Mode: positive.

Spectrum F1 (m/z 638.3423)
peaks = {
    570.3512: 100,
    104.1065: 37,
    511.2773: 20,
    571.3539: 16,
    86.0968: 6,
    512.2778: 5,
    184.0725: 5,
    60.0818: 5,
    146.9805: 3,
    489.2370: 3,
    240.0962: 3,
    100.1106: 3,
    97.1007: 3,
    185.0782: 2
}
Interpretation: Fragments with one fitting formula: 104.1065 C5H14NO+, 86.0968 C5H12N+. Often a marker: 104.1065 (choline); isomers are possible.

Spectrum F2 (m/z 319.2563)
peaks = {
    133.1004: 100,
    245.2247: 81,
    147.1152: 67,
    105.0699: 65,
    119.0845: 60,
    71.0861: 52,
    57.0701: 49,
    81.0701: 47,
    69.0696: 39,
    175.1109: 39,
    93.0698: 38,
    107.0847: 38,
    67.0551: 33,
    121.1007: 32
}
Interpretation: Fragments with one fitting formula: 105.0699 C8H9+, 93.0698 C7H9+, 81.0701 C6H9+, 69.0696 C5H9+, 57.0701 C4H9+.

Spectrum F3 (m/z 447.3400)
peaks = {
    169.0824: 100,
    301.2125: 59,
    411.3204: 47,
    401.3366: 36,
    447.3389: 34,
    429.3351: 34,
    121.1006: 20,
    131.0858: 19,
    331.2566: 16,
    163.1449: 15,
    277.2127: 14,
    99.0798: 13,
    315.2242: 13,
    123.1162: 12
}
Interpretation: Fragments with one fitting formula: 123.1162 C9H15+, 121.1006 C9H13+, 99.0798 C6H11O+.

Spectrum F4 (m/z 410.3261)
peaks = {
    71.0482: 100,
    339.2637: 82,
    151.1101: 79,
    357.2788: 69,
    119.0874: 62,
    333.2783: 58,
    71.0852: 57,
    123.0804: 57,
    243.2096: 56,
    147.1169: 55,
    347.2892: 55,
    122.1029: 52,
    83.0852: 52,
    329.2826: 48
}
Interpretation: Tentative composition C24H44NO4+. Much of the strong signal is not assigned to this ion.

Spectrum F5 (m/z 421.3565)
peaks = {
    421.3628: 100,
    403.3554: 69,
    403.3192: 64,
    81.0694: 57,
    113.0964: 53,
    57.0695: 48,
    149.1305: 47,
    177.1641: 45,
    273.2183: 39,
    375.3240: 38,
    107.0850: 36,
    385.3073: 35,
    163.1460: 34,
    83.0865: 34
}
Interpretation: Fragments with one fitting formula: 107.0850 C8H11+, 81.0694 C6H9+, 57.0695 C4H9+.

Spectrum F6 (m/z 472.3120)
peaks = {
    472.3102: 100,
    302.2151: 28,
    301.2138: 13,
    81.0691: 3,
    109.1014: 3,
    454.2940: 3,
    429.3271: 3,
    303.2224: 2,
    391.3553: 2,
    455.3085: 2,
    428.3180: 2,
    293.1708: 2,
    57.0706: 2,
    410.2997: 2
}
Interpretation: Fragments with one fitting formula: 109.1014 C8H13+.

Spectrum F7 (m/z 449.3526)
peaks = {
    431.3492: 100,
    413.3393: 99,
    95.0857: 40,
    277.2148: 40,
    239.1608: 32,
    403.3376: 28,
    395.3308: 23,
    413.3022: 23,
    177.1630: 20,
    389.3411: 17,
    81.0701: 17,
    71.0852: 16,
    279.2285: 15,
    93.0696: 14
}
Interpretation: Fragments with one fitting formula: 95.0857 C7H11+, 93.0696 C7H9+, 81.0701 C6H9+, 71.0852 C5H11+.

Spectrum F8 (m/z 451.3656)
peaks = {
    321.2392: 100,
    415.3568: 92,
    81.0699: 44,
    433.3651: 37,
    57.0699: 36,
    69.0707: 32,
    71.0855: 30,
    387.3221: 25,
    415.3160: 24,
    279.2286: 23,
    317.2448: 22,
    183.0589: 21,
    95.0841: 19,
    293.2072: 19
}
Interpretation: Fragments with one fitting formula: 81.0699 C6H9+, 71.0855 C5H11+, 57.0699 C4H9+.

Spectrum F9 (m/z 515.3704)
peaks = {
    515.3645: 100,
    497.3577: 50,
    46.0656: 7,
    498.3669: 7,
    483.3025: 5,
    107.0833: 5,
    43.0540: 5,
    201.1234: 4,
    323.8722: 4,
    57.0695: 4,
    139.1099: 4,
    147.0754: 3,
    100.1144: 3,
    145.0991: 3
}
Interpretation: Formula candidates: C27H51N2O7+ 0.14. Fragments with one fitting formula: 57.0695 C4H9+, 43.0540 C3H7+.

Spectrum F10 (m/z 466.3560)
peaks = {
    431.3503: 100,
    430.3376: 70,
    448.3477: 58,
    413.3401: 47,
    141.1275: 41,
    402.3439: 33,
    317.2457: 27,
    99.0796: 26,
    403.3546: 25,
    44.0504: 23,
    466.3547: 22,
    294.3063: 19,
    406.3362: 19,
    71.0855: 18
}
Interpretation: Fragments with one fitting formula: 141.1275 C9H17O+, 71.0855 C5H11+.

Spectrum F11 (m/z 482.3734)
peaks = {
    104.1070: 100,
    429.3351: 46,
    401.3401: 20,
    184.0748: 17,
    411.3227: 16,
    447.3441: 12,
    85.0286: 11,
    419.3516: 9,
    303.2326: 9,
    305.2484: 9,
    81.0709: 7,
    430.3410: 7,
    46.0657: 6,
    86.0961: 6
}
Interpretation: Formula candidates: C30H48N3O2+ 0.11. Fragments with one fitting formula: 104.1070 C5H14NO+, 86.0961 C5H12N+, 85.0286 C4H5O2+. Often a marker: 104.1070 (choline); isomers are possible.

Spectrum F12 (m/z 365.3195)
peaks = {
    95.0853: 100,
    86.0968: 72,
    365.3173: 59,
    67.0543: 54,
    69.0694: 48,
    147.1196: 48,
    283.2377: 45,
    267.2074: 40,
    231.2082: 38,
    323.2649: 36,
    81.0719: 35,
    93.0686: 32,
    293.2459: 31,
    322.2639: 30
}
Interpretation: Fragments with one fitting formula: 95.0853 C7H11+, 86.0968 C5H12N+, 69.0694 C5H9+, 67.0543 C5H7+. Often a marker: 86.0968 (leucine or isoleucine immonium); isomers are possible.

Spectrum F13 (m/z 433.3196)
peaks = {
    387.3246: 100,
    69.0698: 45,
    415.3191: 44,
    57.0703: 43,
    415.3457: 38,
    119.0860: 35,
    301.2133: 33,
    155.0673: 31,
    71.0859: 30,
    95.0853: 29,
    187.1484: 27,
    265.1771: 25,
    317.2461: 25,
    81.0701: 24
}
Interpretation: Fragments with one fitting formula: 95.0853 C7H11+, 81.0701 C6H9+, 71.0859 C5H11+, 69.0698 C5H9+.

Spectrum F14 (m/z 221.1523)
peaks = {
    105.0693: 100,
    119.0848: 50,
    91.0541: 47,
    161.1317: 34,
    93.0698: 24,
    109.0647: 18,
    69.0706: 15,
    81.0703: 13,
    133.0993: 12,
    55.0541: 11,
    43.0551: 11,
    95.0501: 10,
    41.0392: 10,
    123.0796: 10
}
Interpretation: Losses from the precursor: C2H4O2 to 161.1317. Fragments with one fitting formula: 109.0647 C7H9O+, 105.0693 C8H9+, 93.0698 C7H9+, 91.0541 C7H7+, 55.0541 C4H7+. Often a marker: 91.0541 (benzyl or tropylium); isomers are possible.

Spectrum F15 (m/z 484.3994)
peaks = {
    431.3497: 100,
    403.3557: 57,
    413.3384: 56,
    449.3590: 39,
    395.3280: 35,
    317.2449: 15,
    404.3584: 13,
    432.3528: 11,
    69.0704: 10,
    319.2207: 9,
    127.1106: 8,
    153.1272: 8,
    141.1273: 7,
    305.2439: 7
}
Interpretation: The ion is C28H54NO5+.

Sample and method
Source: Homo sapiens
Mass spectrometer: 6545 Q-TOF LC/MS
Title: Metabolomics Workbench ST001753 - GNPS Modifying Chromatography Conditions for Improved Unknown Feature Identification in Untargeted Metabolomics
Keywords: GNPS
Repository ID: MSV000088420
